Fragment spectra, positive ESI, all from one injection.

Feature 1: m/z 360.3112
298.2445 = 104
297.2418 = 756 C18H33O3+ loss of C2H9NO
280.2364 = 48
279.2314 = 999 C18H31O2+ loss of C2H11NO2
261.2209 = 186 C18H29O+ loss of C2H13NO3
217.1954 = 48
165.1285 = 47
163.1483 = 44 C12H19+
149.0965 = 40 C10H13O+
147.1170 = 149 C11H15+
135.1166 = 50 C10H15+
133.1014 = 86 C10H13+
131.0858 = 46 C10H11+
126.0220 = 499
123.1172 = 125 C9H15+
121.1011 = 100 C9H13+
119.0857 = 57 C9H11+
109.1013 = 133 C8H13+
107.0855 = 86 C8H11+
105.0697 = 50 C8H9+
99.0805 = 245 C6H11O+
95.0856 = 256 C7H11+
93.0700 = 87 C7H9+
85.0284 = 88 C4H5O2+
81.0701 = 212 C6H9+
79.0543 = 43 C6H7+
71.0859 = 114 C5H11+
67.0547 = 145 C5H7+
Interpretation: C20H42NO4+; most likely C20H38O4 as [M+NH4]+. No structure assigned. Class: Fatty Acyls. (p = 0.89). tR 5.6 min.

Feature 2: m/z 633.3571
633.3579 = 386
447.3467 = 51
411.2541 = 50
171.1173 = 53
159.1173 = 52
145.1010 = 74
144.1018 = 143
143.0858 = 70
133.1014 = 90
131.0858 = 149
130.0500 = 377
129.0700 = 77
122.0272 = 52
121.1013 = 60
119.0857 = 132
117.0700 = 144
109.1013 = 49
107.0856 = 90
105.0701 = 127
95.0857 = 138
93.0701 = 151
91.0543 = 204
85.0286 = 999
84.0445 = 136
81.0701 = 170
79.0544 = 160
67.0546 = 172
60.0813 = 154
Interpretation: Candidate ion formulas, none certain: C34H53N2O7S+ (score 0.33, explains 100%). Fragments with one fitting formula: 171.1173 C13H15+, 159.1173 C12H15+, 145.1010 C11H13+, 144.1018 C7H14NO2+, 143.0858 C11H11+, 133.1014 C10H13+, 131.0858 C10H11+, 130.0500 C5H8NO3+, 129.0700 C10H9+, 121.1013 C9H13+, 119.0857 C9H11+, 117.0700 C9H9+, 107.0856 C8H11+, 105.0701 C8H9+, 95.0857 C7H11+, 93.0701 C7H9+, 91.0543 C7H7+, 85.0286 C4H5O2+, 84.0445 C4H6NO+, 81.0701 C6H9+, 79.0544 C6H7+, 67.0546 C5H7+, 60.0813 C3H10N+. Commonly read as 91.0543 (benzyl or tropylium), 85.0286 (the acylcarnitine marker), though other structures fit. tR 5.6 min.

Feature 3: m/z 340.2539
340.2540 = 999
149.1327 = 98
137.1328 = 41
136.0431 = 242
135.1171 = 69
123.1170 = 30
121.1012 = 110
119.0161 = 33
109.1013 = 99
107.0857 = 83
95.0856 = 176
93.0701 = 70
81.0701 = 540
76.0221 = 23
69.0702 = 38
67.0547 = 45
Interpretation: Fragments with one fitting formula: 137.1328 C10H17+, 135.1171 C10H15+, 123.1170 C9H15+, 121.1012 C9H13+, 109.1013 C8H13+, 107.0857 C8H11+, 95.0856 C7H11+, 93.0701 C7H9+, 81.0701 C6H9+, 69.0702 C5H9+, 67.0547 C5H7+. tR 5.7 min.

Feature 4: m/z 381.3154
381.3160 = 878 C27H41O+ precursor
363.3055 = 186 C27H39+ loss of H2O
340.2827 = 160
269.1894 = 409 C19H25O+
255.1749 = 218 C18H23O+
251.1798 = 215 C19H23+
211.1488 = 163 C16H19+
203.1438 = 156 C14H19O+
179.1800 = 266 C13H23+
173.1329 = 202 C13H17+
169.1014 = 181 C13H13+
165.1639 = 150 C12H21+
159.1172 = 207 C12H15+
145.1010 = 341 C11H13+
131.0856 = 215 C10H11+
123.1170 = 275 C9H15+
121.1013 = 145 C9H13+
109.1013 = 454 C8H13+
109.0648 = 301 C7H9O+
107.0857 = 217 C8H11+
105.0701 = 152 C8H9+
99.0442 = 149
97.0649 = 206 C6H9O+
95.0856 = 999 C7H11+
93.0699 = 148 C7H9+
85.0286 = 438
81.0701 = 424 C6H9+
69.0703 = 254 C5H9+
Interpretation: Ion formula probably C27H41O+. (p = 0.61). tR 5.6 min.

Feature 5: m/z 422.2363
422.2329 = 308 C23H36NO4S+ precursor
189.1280 = 435 C13H17O+
171.1167 = 160 C13H15+
159.1177 = 84 C12H15+
157.1025 = 109
149.0962 = 999 C10H13O+
147.1174 = 102 C11H15+
145.1014 = 97 C11H13+
135.1168 = 113 C10H15+
133.1012 = 156 C10H13+
131.0856 = 106 C10H11+
126.0223 = 252 C2H8NO3S+
123.0266 = 94 C7H7S+
121.1013 = 157 C9H13+
119.0857 = 126 C9H11+
117.0701 = 143 C9H9+
109.1014 = 131 C8H13+
107.0855 = 250 C8H11+
105.0698 = 117 C8H9+
95.0857 = 288 C7H11+
94.0322 = 367 C2H8NOS+
93.0701 = 154 C7H9+
88.0393 = 133 C3H6NO2+
81.0702 = 126 C6H9+
79.0544 = 162 C6H7+
77.0058 = 453 C2H5OS+
69.0701 = 92 C5H9+
67.0546 = 316 C5H7+
Interpretation: Ion formula probably C23H36NO4S+. (p = 0.84). tR 5.5 min.
Structure candidates for C23H37NO5S [M+H-H2O]+, most likely first: LTE4, CCCCCC=CCC=CC=CC=CC(SCC(N)C(=O)O)C(O)CCCC(=O)O (0.26); other (0.74)

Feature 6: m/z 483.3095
332.8749 = 150
315.8950 = 164
209.1148 = 309 C10H18NaO3+
201.1645 = 180 C15H21+
187.1474 = 186 C14H19+
162.1119 = 165
150.0140 = 149
149.0965 = 184 C10H13O+
147.1170 = 159 C11H15+
135.1174 = 144 C10H15+
126.0222 = 999
121.1017 = 181 C9H13+
119.0859 = 181 C9H11+
109.1014 = 236 C8H13+
95.0857 = 309 C7H11+
93.0703 = 157 C7H9+
91.0546 = 244 C7H7+
85.0285 = 273 C4H5O2+
81.0702 = 765 C6H9+
Interpretation: Ion formula probably C28H44NaO5+. This scan alone may not settle the call. (p = 0.73). tR 5.5 min.

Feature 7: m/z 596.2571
462.2674 = 491
337.2522 = 409 C24H33O+
319.2440 = 180
227.1429 = 100 C16H19O+
209.1331 = 155 C16H17+
208.0642 = 138 C7H14NO4S+
199.1477 = 77 C15H19+
162.1127 = 999 C7H16NO3+
159.1171 = 43 C12H15+
145.1013 = 41 C11H13+
126.0220 = 424 C2H8NO3S+
107.0859 = 44 C8H11+
Interpretation: C26H46NO10S2+; most likely C26H45NO10S2 as [M+H]+. No structure assigned. Class: Steroids and steroid derivatives. (p = 0.73). tR 5.6 min.
Structure candidates for C26H45NO10S2 [M+H]+, most likely first: 3-Sulfocholyltaurine, CC(CCC(=O)NCCS(=O)(=O)O)C1CCC2C3C(O)CC4CC(OS(=O)(=O)O)CCC4(C)C3CC(O)C12C (0.27); CC(CCC(=O)NCCS(=O)(=O)O)C1CCC2C3C(OS(=O)(=O)O)CC4CC(O)CCC4(C)C3CC(O)C12C (0.03); other (0.70)

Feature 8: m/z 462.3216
462.3229 = 529 C27H44NO5+ precursor
337.2517 = 277 C24H33O+
331.2752 = 172
319.2424 = 99 C24H31+
213.1631 = 72 C16H21+
209.1333 = 169 C16H17+
208.0643 = 99
199.1482 = 157 C15H19+
159.1180 = 92
145.1012 = 80 C11H13+
145.0496 = 62 C6H9O4+
135.0806 = 203 C9H11O+
133.1009 = 103 C10H13+
131.0853 = 81 C10H11+
126.0220 = 555
121.1010 = 67 C9H13+
120.0890 = 209
119.0857 = 999 C9H11+
109.1014 = 163 C8H13+
107.0854 = 192 C8H11+
105.0698 = 105 C8H9+
95.0857 = 201 C7H11+
93.0701 = 82 C7H9+
91.0543 = 65 C7H7+
85.0286 = 861 C4H5O2+
81.0701 = 231 C6H9+
67.0546 = 94 C5H7+
60.0813 = 237 C3H10N+
Interpretation: Likely the lipid CAR 20:5;O (C27H43NO5, [M+H]+). (p = 0.76). tR 5.6 min.

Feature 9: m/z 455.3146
455.3127 = 999 C27H44NaO4+ precursor
414.2679 = 226
413.2677 = 383 C24H38NaO4+ loss of C3H6
189.1279 = 234 C13H17O+
187.1482 = 99 C14H19+
175.1078 = 90
159.1172 = 132 C12H15+
149.1331 = 120 C11H17+
149.0964 = 104 C10H13O+
148.0039 = 92
147.1172 = 96 C11H15+
145.1010 = 122 C11H13+
140.0684 = 922
135.1171 = 128 C10H15+
133.1017 = 129 C10H13+
131.0859 = 92 C10H11+
123.0807 = 130 C8H11O+
121.1011 = 332 C9H13+
119.0855 = 107 C9H11+
112.0758 = 304
111.0808 = 85 C7H11O+
109.1008 = 114 C8H13+
107.0859 = 108 C8H11+
105.0699 = 129 C8H9+
95.0858 = 264 C7H11+
93.0701 = 112 C7H9+
85.0285 = 298 C4H5O2+
81.0700 = 132 C6H9+
Interpretation: The ion is C27H44NaO4+. Class: Steroids and steroid derivatives. Another ion of the same compound would help confirm this. (p = 0.94). tR 5.5 min.

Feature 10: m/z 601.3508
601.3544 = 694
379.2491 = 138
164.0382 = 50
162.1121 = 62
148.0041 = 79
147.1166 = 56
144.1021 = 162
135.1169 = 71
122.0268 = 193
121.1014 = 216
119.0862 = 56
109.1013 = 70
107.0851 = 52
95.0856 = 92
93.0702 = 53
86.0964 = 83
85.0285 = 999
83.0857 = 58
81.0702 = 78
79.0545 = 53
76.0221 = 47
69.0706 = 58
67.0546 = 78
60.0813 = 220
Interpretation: Fragments with one fitting formula: 147.1166 C11H15+, 144.1021 C7H14NO2+, 135.1169 C10H15+, 121.1014 C9H13+, 119.0862 C9H11+, 109.1013 C8H13+, 107.0851 C8H11+, 95.0856 C7H11+, 93.0702 C7H9+, 86.0964 C5H12N+, 85.0285 C4H5O2+, 83.0857 C6H11+, 81.0702 C6H9+, 79.0545 C6H7+, 69.0706 C5H9+, 67.0546 C5H7+, 60.0813 C3H10N+. Commonly read as 85.0285 (the acylcarnitine marker), though other structures fit. tR 5.5 min.

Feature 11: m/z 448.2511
405.2021 = 639
387.1890 = 149
285.2425 = 244 C17H33O3+
185.1326 = 186 C14H17+
159.1167 = 150 C12H15+
157.1012 = 229 C12H13+
147.1165 = 145 C11H15+
145.1013 = 300 C11H13+
143.0856 = 259 C11H11+
133.1014 = 241 C10H13+
131.0856 = 419 C10H11+
130.0501 = 210 C5H8NO3+
129.0698 = 264 C10H9+
122.0271 = 999 C3H8NO2S+
121.1012 = 285 C9H13+
120.0891 = 150
119.0857 = 579 C9H11+
117.0698 = 331 C9H9+
109.1013 = 166 C8H13+
107.0857 = 246 C8H11+
105.0698 = 410 C8H9+
95.0855 = 437 C7H11+
93.0699 = 439 C7H9+
91.0544 = 404 C7H7+
81.0700 = 448 C6H9+
79.0545 = 386 C6H7+
76.0219 = 91 C2H6NS+
67.0546 = 444 C5H7+
Interpretation: Ion formula probably C25H38NO4S+. (p = 0.53). tR 5.6 min.

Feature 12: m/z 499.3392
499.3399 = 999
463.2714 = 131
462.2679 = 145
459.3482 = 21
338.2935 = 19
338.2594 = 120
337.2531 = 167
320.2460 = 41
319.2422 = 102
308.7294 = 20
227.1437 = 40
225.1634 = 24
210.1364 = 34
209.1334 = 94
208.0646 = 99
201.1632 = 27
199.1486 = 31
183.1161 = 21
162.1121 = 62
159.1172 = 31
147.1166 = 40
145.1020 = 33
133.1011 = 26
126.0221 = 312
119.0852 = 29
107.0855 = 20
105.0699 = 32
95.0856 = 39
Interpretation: Ion formula probably C29H48NaO5+. tR 5.6 min.

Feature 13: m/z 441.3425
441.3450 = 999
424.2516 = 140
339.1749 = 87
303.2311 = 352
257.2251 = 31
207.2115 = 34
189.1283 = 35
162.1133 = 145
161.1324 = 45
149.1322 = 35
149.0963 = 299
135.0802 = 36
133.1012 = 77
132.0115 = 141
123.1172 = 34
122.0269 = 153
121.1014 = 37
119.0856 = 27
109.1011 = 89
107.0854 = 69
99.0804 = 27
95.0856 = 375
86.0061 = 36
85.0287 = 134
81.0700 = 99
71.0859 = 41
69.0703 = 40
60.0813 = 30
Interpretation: Fragments with one fitting formula: 162.1133 C7H16NO3+, 161.1324 C12H17+, 149.1322 C11H17+, 149.0963 C10H13O+, 133.1012 C10H13+, 123.1172 C9H15+, 121.1014 C9H13+, 119.0856 C9H11+, 109.1011 C8H13+, 107.0854 C8H11+, 99.0804 C6H11O+, 95.0856 C7H11+, 85.0287 C4H5O2+, 81.0700 C6H9+, 71.0859 C5H11+, 69.0703 C5H9+, 60.0813 C3H10N+. Commonly read as 85.0287 (the acylcarnitine marker), though other structures fit. tR 5.5 min.

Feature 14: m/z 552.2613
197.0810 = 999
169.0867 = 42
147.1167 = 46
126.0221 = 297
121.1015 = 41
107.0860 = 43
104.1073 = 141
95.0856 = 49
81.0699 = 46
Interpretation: Candidate ion formulas, none certain: C28H42NO8S+ (score 0.11, explains 83%). Fragments with one fitting formula: 104.1073 C5H14NO+. tR 5.6 min.

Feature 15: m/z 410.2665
410.2662 = 999 C24H37NNaO3+ precursor
393.3860 = 19
336.3272 = 12
322.3107 = 19
308.9940 = 9
236.0737 = 62
189.1639 = 15 C14H21+
185.1301 = 9
147.1167 = 14 C11H15+
143.0723 = 9 C10H9N+•
138.9458 = 8
135.1165 = 12 C10H15+
133.1014 = 17 C10H13+
131.0854 = 11 C10H11+
126.0219 = 9
121.1006 = 12 C9H13+
119.0857 = 16 C9H11+
112.1119 = 9 C7H14N+
109.1010 = 15 C8H13+
107.0853 = 17 C8H11+
105.0695 = 13 C8H9+
95.0853 = 40 C7H11+
93.0698 = 16 C7H9+
81.0699 = 42 C6H9+
79.0545 = 9 C6H7+
72.0810 = 13 C4H10N+
69.0700 = 12 C5H9+
60.0812 = 11 C3H10N+
Interpretation: The ion is C24H37NNaO3+. Another ion of the same compound would help confirm this. (p = 0.97). tR 5.5 min.
